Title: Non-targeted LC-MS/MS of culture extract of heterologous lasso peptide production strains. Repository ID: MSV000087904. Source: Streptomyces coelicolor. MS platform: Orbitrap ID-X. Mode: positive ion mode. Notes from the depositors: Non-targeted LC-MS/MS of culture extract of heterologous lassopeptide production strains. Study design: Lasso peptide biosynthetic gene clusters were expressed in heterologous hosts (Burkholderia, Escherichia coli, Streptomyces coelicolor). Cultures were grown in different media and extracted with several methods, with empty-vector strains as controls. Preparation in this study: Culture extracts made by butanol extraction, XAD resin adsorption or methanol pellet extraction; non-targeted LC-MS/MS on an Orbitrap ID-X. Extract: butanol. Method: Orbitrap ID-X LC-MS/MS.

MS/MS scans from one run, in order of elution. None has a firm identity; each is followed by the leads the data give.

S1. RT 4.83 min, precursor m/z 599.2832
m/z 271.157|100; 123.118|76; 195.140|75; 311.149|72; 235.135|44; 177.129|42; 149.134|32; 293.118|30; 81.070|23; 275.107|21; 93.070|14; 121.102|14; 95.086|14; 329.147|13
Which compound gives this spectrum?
Low-mass fragments fit 95.086 C7H11+, 93.070 C7H9+, 81.070 C6H9+.

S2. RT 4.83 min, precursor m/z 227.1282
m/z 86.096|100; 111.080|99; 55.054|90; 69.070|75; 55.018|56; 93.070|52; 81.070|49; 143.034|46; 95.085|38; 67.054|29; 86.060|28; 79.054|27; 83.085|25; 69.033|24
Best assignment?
Neutral losses: C5H8O4 to 95.085, C6H10O4 to 81.070. Low-mass fragments fit 143.034 C6H7O4+, 111.080 C7H11O+, 95.085 C7H11+, 93.070 C7H9+, 86.096 C5H12N+, 83.085 C6H11+, 81.070 C6H9+, 79.054 C6H7+, 69.070 C5H9+, 69.033 C4H5O+, 67.054 C5H7+, 55.054 C4H7+, 55.018 C3H3O+. Commonly read as 86.096 (leucine or isoleucine immonium), though other structures fit.

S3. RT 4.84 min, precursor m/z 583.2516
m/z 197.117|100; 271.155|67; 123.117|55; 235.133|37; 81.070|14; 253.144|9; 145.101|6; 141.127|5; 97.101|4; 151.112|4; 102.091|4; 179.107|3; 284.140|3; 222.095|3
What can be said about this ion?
Low-mass fragments fit 145.101 C11H13+, 123.117 C9H15+, 81.070 C6H9+.

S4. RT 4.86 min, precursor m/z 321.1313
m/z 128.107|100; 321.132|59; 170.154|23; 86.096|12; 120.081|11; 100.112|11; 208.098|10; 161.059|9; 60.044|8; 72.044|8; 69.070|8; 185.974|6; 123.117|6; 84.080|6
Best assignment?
Low-mass fragments fit 170.154 C10H20NO+, 128.107 C7H14NO+, 123.117 C9H15+, 120.081 C8H10N+, 100.112 C6H14N+, 86.096 C5H12N+, 84.080 C5H10N+, 72.044 C3H6NO+, 69.070 C5H9+, 60.044 C2H6NO+.

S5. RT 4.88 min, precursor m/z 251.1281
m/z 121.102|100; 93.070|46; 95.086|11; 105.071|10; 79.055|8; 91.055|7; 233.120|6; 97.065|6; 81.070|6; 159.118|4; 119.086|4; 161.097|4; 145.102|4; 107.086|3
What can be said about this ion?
Ion C14H19O4+, likely [M+H]+ of C14H18O4; structure open.
Ranked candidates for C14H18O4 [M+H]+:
  CC1=CCCC2(C)OC2C2OC(=O)C(=O)C2CC1, p=6%
  6-hydroxy-5-methylspiro[1,3-dioxine-2,2'-adamantane]-4-one, CC1=C(O)OC2(OC1=O)C1CC3CC(C1)CC2C3, p=4%
  something else, p=90%
Assigned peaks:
  121.102 = C9H13+ loss of C5H6O4
  119.086 = C9H11+ loss of C5H8O4
  105.071 = C8H9+ loss of C6H10O4
  97.065 = C6H9O+ loss of C8H10O3
  95.086 = C7H11+ loss of C7H8O4
  93.070 = C7H9+ loss of C7H10O4
  91.055 = C7H7+ loss of C7H12O4
  81.070 = C6H9+ loss of C8H10O4
  79.055 = C6H7+ loss of C8H12O4

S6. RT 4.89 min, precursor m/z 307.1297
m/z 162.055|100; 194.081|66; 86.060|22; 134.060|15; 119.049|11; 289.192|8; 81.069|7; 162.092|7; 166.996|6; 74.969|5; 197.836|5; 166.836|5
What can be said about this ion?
Best ion formula, uncertain: C15H19N2O5+.
Assigned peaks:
  194.081 = C10H12NO3+ loss of C5H7NO2
  162.092 = C10H12NO+ loss of C5H7NO4
  162.055 = C9H8NO2+ loss of C6H11NO3
  134.060 = C8H8NO+ loss of C7H11NO4
  119.049 = C8H7O+ loss of C7H12N2O4
  86.060 = C4H8NO+
  81.069 = C6H9+

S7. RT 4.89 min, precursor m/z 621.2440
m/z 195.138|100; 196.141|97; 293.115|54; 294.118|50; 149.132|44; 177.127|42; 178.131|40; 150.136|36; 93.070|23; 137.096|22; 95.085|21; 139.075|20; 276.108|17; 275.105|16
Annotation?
Low-mass fragments fit 149.132 C11H17+, 137.096 C9H13O+, 95.085 C7H11+, 93.070 C7H9+.

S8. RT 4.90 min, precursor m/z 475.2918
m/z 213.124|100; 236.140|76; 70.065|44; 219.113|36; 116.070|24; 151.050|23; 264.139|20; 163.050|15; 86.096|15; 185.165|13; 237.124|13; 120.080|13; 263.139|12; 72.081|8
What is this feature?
Best ion formula, uncertain: C25H39N4O5+.
Assigned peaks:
  263.139 = C14H19N2O3+
  237.124 = C12H17N2O3+
  236.140 = C12H18N3O2+
  219.113 = C12H15N2O2+
  213.124 = C10H17N2O3+
  185.165 = C10H21N2O+
  163.050 = C8H7N2O2+
  151.050 = C7H7N2O2+
  120.080 = C8H10N+
  116.070 = C5H10NO2+
  86.096 = C5H12N+
  72.081 = C4H10N+
  70.065 = C4H8N+

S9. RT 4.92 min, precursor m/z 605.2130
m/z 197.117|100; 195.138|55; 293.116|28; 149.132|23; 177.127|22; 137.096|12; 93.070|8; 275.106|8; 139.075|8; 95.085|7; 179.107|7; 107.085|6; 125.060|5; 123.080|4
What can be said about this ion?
Formula candidates: C32H33N2O10+ (score 0.13, explains 97%). Low-mass fragments fit 149.132 C11H17+, 137.096 C9H13O+, 107.085 C8H11+, 95.085 C7H11+, 93.070 C7H9+.

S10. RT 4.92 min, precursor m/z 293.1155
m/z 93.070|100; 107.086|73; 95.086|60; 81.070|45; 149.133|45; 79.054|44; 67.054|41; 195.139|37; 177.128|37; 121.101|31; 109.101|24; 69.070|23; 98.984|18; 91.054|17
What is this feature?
Best ion formula, uncertain: C14H22KO4+. Another ion of the same compound would help confirm this.
Assigned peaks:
  195.139 = C12H19O2+ loss of C2H3KO2
  177.128 = C12H17O+ loss of C2H5KO3
  149.133 = C11H17+ loss of C3H5KO4
  121.101 = C9H13+ loss of C5H9KO4
  109.101 = C8H13+ loss of C6H9KO4
  107.086 = C8H11+ loss of C6H11KO4
  98.984 = C2H4KO2+ loss of C12H18O2
  95.086 = C7H11+ loss of C7H11KO4
  93.070 = C7H9+
  91.054 = C7H7+
  81.070 = C6H9+
  79.054 = C6H7+
  69.070 = C5H9+
  67.054 = C5H7+

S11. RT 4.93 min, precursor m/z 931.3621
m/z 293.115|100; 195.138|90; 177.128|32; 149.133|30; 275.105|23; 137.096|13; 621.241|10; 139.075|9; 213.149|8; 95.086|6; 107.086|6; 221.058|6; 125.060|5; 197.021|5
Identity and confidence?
Low-mass fragments fit 149.133 C11H17+, 137.096 C9H13O+, 125.060 C7H9O2+, 107.086 C8H11+, 95.086 C7H11+.

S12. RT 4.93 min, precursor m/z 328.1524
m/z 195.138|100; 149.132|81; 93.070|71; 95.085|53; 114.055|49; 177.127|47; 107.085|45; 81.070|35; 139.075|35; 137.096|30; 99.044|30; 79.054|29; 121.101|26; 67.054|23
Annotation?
Best ion formula, uncertain: C12H27NO7P+.
Assigned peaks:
  177.127 = C12H17O+ loss of H10NO6P
  149.132 = C11H17+ loss of CH10NO7P
  139.075 = C8H11O2+ loss of C4H16NO5P
  137.096 = C9H13O+ loss of C3H14NO6P
  121.101 = C9H13+
  107.085 = C8H11+
  99.044 = C5H7O2+
  95.085 = C7H11+
  93.070 = C7H9+
  81.070 = C6H9+
  79.054 = C6H7+
  67.054 = C5H7+

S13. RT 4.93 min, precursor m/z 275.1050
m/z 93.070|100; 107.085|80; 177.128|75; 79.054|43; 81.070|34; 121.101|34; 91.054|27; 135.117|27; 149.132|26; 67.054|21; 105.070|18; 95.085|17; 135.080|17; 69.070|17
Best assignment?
Best ion formula, uncertain: C14H20KO3+. Another ion of the same compound would help confirm this.
Assigned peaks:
  177.128 = C12H17O+ loss of C2H3KO2
  149.132 = C11H17+ loss of C3H3KO3
  135.117 = C10H15+ loss of C4H5KO3
  135.080 = C9H11O+ loss of C5H9KO2
  121.101 = C9H13+ loss of C5H7KO3
  107.085 = C8H11+ loss of C6H9KO3
  105.070 = C8H9+ loss of C6H11KO3
  95.085 = C7H11+ loss of C7H9KO3
  93.070 = C7H9+ loss of C7H11KO3
  91.054 = C7H7+ loss of C7H13KO3
  81.070 = C6H9+ loss of C8H11KO3
  79.054 = C6H7+ loss of C8H13KO3
  69.070 = C5H9+
  67.054 = C5H7+

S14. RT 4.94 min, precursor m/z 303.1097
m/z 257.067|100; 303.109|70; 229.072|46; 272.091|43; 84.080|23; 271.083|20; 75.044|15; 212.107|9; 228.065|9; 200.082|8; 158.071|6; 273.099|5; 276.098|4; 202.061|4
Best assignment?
Formula candidates: C14H15N4O4+ (score 0.29, explains 93%). Neutral losses: CH4O to 271.083, C2H6O to 257.067. Low-mass fragments fit 158.071 C9H8N3+, 84.080 C5H10N+, 75.044 C3H7O2+. Commonly read as 84.080 (lysine or pipecolate immonium), though other structures fit.

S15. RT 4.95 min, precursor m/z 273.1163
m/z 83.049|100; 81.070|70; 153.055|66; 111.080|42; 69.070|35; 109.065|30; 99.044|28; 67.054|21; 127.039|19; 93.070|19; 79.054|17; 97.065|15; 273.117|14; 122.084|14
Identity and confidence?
Best ion formula, uncertain: C13H21O4S+. A better scan would help confirm this.
Assigned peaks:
  273.117 = C13H21O4S+ precursor
  153.055 = C8H9O3+ loss of C5H12OS
  127.039 = C6H7O3+ loss of C7H14OS
  111.080 = C7H11O+ loss of C6H10O3S
  109.065 = C7H9O+ loss of C6H12O3S
  99.044 = C5H7O2+ loss of C8H14O2S
  97.065 = C6H9O+ loss of C7H12O3S
  93.070 = C7H9+ loss of C6H12O4S
  83.049 = C5H7O+ loss of C8H14O3S
  81.070 = C6H9+ loss of C7H12O4S
  79.054 = C6H7+ loss of C7H14O4S
  69.070 = C5H9+
  67.054 = C5H7+

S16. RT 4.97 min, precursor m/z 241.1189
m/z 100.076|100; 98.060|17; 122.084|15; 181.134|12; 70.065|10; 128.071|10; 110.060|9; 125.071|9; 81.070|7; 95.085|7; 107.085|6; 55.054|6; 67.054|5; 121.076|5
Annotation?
Ion C11H17N2O4+, likely [M+H]+ of C11H16N2O4; structure open.
Assigned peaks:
  128.071 = C6H10NO2+ loss of C5H7NO2
  125.071 = C6H9N2O+ loss of C5H8O3
  122.084 = C7H10N2+•
  121.076 = C7H9N2+ loss of C4H8O4
  110.060 = C6H8NO+ loss of C5H9NO3
  107.085 = C8H11+ loss of C3H6N2O4
  100.076 = C5H10NO+ loss of C6H7NO3
  98.060 = C5H8NO+ loss of C6H9NO3
  95.085 = C7H11+ loss of C4H6N2O4
  81.070 = C6H9+ loss of C5H8N2O4
  70.065 = C4H8N+ loss of C7H9NO4
  67.054 = C5H7+ loss of C6H10N2O4
  55.054 = C4H7+ loss of C7H10N2O4

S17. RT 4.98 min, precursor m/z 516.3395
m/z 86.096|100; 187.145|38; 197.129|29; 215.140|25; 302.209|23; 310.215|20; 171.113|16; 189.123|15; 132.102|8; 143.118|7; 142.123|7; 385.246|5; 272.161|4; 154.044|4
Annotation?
Best ion formula, uncertain: C24H46N5O7+.
Ranked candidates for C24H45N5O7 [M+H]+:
  CCC(C)C(NC(=O)C(N)C(C)O)C(=O)NC(C(=O)NCC(=O)NC(CC(C)C)C(=O)O)C(C)CC (in silico), p=9%
  CCC(C)C(N)C(=O)NC(CC(C)C)C(=O)NC(C(=O)NC(C)C(=O)NC(C(=O)O)C(C)C)C(C)O, p=4%
  something else, p=87%
Assigned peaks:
  310.215 = C18H30O4+•
  215.140 = C10H19N2O3+
  197.129 = C10H17N2O2+
  189.123 = C8H17N2O3+
  187.145 = C9H19N2O2+
  171.113 = C8H15N2O2+
  143.118 = C7H15N2O+
  142.123 = C8H16NO+
  132.102 = C6H14NO2+
  86.096 = C5H12N+

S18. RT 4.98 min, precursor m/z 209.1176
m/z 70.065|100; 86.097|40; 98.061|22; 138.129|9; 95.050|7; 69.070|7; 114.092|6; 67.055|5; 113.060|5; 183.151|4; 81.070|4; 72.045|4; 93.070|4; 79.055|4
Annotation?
Low-mass fragments fit 95.050 C6H7O+, 86.097 C5H12N+, 70.065 C4H8N+, 69.070 C5H9+, 67.055 C5H7+. Commonly read as 86.097 (leucine or isoleucine immonium), 70.065 (proline immonium), though other structures fit.

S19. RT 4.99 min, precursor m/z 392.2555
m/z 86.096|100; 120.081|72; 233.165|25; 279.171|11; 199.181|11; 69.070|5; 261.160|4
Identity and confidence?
Tentatively Leu-Leu-Phe, CC(C)CC(N)C(=O)NC(CC(C)C)C(=O)NC(Cc1ccccc1)C(=O)O or a related isomer (C21H33N3O4, [M+H]+). Likely class: Polypeptides.
Ranked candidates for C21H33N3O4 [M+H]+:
  Leu-Leu-Phe, CC(C)CC(N)C(=O)NC(CC(C)C)C(=O)NC(Cc1ccccc1)C(=O)O, p=21%
  Ile-Leu-Phe, CCC(C)C(N)C(=O)NC(CC(C)C)C(=O)NC(Cc1ccccc1)C(=O)O, p=5%
  Leu-Ile-Phe, CCC(C)C(NC(=O)C(N)CC(C)C)C(=O)NC(Cc1ccccc1)C(=O)O, p=5%
  Ile-Ile-Phe, CCC(C)C(N)C(=O)NC(C(=O)NC(Cc1ccccc1)C(=O)O)C(C)CC, p=4%
  something else, p=65%
Assigned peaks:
  279.171 = C15H23N2O3+ loss of C6H11NO
  233.165 = C14H21N2O+ loss of C7H13NO3
  199.181 = C11H23N2O+ loss of C10H11NO3
  120.081 = C8H10N+
  86.096 = C5H12N+
  69.070 = C5H9+

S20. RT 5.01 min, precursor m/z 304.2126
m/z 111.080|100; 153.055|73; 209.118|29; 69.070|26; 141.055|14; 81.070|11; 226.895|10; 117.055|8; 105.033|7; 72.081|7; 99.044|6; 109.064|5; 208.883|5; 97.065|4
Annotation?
Best ion formula, uncertain: C15H30NO5+.
Assigned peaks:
  209.118 = C12H17O3+ loss of C3H13NO2
  153.055 = C8H9O3+ loss of C7H21NO2
  141.055 = C7H9O3+ loss of C8H21NO2
  117.055 = C5H9O3+ loss of C10H21NO2
  111.080 = C7H11O+ loss of C8H19NO4
  109.064 = C7H9O+ loss of C8H21NO4
  105.033 = C7H5O+ loss of C8H25NO4
  99.044 = C5H7O2+
  81.070 = C6H9+
  72.081 = C4H10N+
  69.070 = C5H9+

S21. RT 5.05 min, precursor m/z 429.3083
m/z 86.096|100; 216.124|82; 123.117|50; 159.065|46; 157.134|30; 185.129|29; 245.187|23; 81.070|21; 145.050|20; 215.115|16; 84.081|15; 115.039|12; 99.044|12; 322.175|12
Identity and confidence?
Ion C21H41N4O5+, likely [M+H]+ of C21H40N4O5; structure open.
Assigned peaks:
  245.187 = C12H25N2O3+ loss of C9H16N2O2
  216.124 = C10H18NO4+
  185.129 = C9H17N2O2+
  157.134 = C8H17N2O+
  145.050 = C6H9O4+
  123.117 = C9H15+
  115.039 = C5H7O3+
  99.044 = C5H7O2+
  86.096 = C5H12N+
  84.081 = C5H10N+
  81.070 = C6H9+

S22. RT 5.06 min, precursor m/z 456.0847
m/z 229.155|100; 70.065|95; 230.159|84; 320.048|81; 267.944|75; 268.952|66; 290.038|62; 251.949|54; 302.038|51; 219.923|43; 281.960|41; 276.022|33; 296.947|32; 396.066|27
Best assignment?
Low-mass fragments fit 70.065 C4H8N+. Commonly read as 70.065 (proline immonium), though other structures fit.

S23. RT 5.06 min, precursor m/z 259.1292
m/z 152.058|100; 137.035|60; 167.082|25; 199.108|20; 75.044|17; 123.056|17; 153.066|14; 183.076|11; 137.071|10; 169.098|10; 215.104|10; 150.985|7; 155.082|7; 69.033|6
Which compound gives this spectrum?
Ion C11H19N2O5+, likely [M+H]+ of C11H18N2O5; structure open.
Assigned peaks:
  215.104 = C9H15N2O4+ loss of C2H4O
  199.108 = C9H15N2O3+ loss of C2H4O2
  183.076 = C8H11N2O3+ loss of C3H8O2
  169.098 = C8H13N2O2+ loss of C3H6O3
  167.082 = C8H11N2O2+ loss of C3H8O3
  155.082 = C7H11N2O2+ loss of C4H8O3
  153.066 = C7H9N2O2+ loss of C4H10O3
  152.058 = C7H8N2O2+•
  137.071 = C7H9N2O+ loss of C4H10O4
  137.035 = C6H5N2O2+ loss of C5H14O3
  123.056 = C6H7N2O+ loss of C5H12O4
  75.044 = C3H7O2+ loss of C8H12N2O3
  69.033 = C4H5O+ loss of C7H14N2O4

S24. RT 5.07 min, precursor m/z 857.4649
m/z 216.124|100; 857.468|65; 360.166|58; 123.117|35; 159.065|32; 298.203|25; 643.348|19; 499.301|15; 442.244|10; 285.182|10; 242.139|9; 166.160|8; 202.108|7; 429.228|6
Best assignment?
Low-mass fragments fit 166.160 C11H20N+, 159.065 C7H11O4+, 123.117 C9H15+.

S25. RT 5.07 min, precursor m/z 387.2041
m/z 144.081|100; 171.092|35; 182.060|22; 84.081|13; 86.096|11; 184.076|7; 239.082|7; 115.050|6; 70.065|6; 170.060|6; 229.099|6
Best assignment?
Formula candidates: C20H27N4O4+ (score 0.10, explains 90%). Low-mass fragments fit 171.092 C11H11N2+, 144.081 C10H10N+, 115.050 C4H7N2O2+, 86.096 C5H12N+, 84.081 C5H10N+, 70.065 C4H8N+.

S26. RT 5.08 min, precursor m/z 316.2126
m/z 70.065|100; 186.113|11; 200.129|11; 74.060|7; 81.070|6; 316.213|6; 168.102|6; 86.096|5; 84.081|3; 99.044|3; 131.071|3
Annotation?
Best ion formula, uncertain: C16H30NO5+.
Assigned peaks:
  316.213 = C16H30NO5+ precursor
  200.129 = C10H18NO3+ loss of C6H12O2
  186.113 = C9H16NO3+ loss of C7H14O2
  168.102 = C9H14NO2+ loss of C7H16O3
  86.096 = C5H12N+
  81.070 = C6H9+
  74.060 = C3H8NO+
  70.065 = C4H8N+

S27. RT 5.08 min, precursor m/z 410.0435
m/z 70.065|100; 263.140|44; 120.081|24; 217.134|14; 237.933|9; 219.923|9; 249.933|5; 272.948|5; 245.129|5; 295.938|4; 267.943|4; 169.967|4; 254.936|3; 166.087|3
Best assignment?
Low-mass fragments fit 120.081 C8H10N+, 70.065 C4H8N+. Commonly read as 120.081 (phenylalanine immonium), 70.065 (proline immonium), though other structures fit.

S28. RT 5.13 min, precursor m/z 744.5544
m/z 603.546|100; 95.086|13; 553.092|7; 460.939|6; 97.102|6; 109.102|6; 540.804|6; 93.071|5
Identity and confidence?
Probably PA 38:3, C41H75O8P, as [M+NH4]+.
Assigned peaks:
  603.546 = C36H76O4P+ loss of C5H3NO4
  97.102 = C7H13+
  93.071 = C7H9+

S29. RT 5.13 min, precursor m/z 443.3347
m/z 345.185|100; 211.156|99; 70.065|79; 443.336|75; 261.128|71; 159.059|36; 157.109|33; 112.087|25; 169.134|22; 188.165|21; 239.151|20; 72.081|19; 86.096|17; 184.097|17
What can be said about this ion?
Low-mass fragments fit 169.134 C9H17N2O+, 157.109 C6H13N4O+, 112.087 C5H10N3+, 86.096 C5H12N+, 72.081 C4H10N+, 70.065 C4H8N+. Commonly read as 86.096 (leucine or isoleucine immonium), 70.065 (proline immonium), though other structures fit.
